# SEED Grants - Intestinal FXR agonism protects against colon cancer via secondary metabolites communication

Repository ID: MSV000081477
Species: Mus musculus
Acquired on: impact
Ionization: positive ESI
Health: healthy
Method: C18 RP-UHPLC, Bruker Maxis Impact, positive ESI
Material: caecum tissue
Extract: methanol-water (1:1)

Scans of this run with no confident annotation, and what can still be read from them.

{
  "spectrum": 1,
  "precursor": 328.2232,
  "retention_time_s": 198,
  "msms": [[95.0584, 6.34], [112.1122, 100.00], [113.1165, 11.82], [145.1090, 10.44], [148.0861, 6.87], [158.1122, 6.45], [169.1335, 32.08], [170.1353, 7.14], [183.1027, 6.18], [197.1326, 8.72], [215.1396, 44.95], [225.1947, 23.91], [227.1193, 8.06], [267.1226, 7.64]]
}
Best ion formula, uncertain: C16H30N3O4+.
Assigned peaks: 215.1396: C10H19N2O3+; 197.1326: C15H17+; 169.1335: C9H17N2O+; 148.0861: C8H10N3+; 112.1122: C7H14N+

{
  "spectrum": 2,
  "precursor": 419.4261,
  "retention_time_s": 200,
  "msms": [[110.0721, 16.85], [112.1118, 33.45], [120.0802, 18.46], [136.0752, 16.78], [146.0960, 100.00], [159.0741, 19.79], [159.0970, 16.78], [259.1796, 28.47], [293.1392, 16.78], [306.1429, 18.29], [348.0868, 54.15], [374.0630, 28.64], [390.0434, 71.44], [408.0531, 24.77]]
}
Small ions: 146.0960 C10H12N+, 136.0752 C8H10NO+, 120.0802 C8H10N+, 112.1118 C7H14N+. Commonly read as 136.0752 (tyrosine immonium), 120.0802 (phenylalanine immonium), though other structures fit.

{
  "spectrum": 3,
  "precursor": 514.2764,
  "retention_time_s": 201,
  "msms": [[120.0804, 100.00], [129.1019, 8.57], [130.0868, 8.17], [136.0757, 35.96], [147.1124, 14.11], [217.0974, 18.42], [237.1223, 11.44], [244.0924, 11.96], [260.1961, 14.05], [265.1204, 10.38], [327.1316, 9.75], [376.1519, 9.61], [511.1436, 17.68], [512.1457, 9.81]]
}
Small ions: 147.1124 C6H15N2O2+, 136.0757 C8H10NO+, 129.1019 C6H13N2O+, 120.0804 C8H10N+. Commonly read as 136.0757 (tyrosine immonium), 120.0804 (phenylalanine immonium), though other structures fit.
